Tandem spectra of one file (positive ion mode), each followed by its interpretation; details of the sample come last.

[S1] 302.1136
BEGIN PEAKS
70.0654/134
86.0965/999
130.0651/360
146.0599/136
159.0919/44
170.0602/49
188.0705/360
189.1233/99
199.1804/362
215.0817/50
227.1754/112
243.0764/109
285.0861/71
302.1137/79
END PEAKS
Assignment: Best ion formula, uncertain: C15H16N3O4+. It comes off at 1.4 min.

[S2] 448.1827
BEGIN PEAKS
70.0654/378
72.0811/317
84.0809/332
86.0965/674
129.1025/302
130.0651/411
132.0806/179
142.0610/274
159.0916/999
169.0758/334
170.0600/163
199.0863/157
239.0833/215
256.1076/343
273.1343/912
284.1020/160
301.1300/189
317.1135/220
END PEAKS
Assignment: Best ion formula, uncertain: C20H26N5O7+. Estimated probability 0.86. It comes off at 1.4 min.
Peak formulas, by exact mass: 70.0654 C4H8N+; 72.0811 C4H10N+; 84.0809 C5H10N+; 86.0965 C5H12N+; 129.1025 C6H13N2O+; 130.0651 C9H8N+; 132.0806 C9H10N+; 142.0610 C5H8N3O2+; 159.0916 C10H11N2+; 169.0758 C11H9N2+; 170.0600 C11H8NO+; 199.0863 C12H11N2O+; 256.1076 C14H14N3O2+ (C6H12N2O5 lost); 273.1343 C14H17N4O2+ (C6H9NO5 lost); 284.1020 C15H14N3O3+ (C5H12N2O4 lost); 301.1300 C15H17N4O3+ (C5H9NO4 lost); 317.1135 C16H17N2O5+ (C4H9N3O2 lost)
Chance of each structure for C20H25N5O7 [M+H]+: NC(=O)CC(N)C(=O)NC(Cc1c[nH]c2ccccc12)C(=O)NC(CCC(=O)O)C(=O)O (0.14); NC(=O)CCC(NC(=O)C(CC(=O)O)NC(=O)C(N)Cc1c[nH]c2ccccc12)C(=O)O (0.09); NC(=O)CCC(NC(=O)C(Cc1c[nH]c2ccccc12)NC(=O)C(N)CC(=O)O)C(=O)O (0.08); NC(=O)CC(NC(=O)C(N)Cc1c[nH]c2ccccc12)C(=O)NC(CCC(=O)O)C(=O)O (0.07); other (0.62)

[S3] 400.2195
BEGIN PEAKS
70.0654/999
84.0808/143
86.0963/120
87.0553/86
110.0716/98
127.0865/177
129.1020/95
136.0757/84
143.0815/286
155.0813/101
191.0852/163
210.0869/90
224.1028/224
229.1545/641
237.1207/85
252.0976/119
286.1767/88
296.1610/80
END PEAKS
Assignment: Best ion formula, uncertain: C17H30N5O6+. This spectrum alone may not be enough to confirm it. Estimated probability 0.71. It comes off at 1.4 min.
Peak formulas, by exact mass: 70.0654 C4H8N+; 84.0808 C5H10N+; 86.0963 C5H12N+; 87.0553 C3H7N2O+; 110.0716 C5H8N3+; 127.0865 C6H11N2O+; 129.1020 C6H13N2O+; 136.0757 C8H10NO+; 143.0815 C6H11N2O2+; 155.0813 C7H11N2O2+; 210.0869 C9H12N3O3+ (C8H18N2O3 lost); 224.1028 C10H14N3O3+ (C7H16N2O3 lost); 229.1545 C11H21N2O3+ (C6H9N3O3 lost); 252.0976 C11H14N3O4+ (C6H16N2O2 lost); 286.1767 C13H24N3O4+ (C4H6N2O2 lost); 296.1610 C14H22N3O4+ (C3H8N2O2 lost)
Chance of each structure for C17H29N5O6 [M+H]+: CC(NC(=O)C1CCCN1C(=O)CNC(=O)C(N)C(C)C)C(=O)NCC(=O)O (in silico) (0.12); other (0.88)

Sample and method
Source given for the study: environmental samples
MS platform: Q Exactive
Preparation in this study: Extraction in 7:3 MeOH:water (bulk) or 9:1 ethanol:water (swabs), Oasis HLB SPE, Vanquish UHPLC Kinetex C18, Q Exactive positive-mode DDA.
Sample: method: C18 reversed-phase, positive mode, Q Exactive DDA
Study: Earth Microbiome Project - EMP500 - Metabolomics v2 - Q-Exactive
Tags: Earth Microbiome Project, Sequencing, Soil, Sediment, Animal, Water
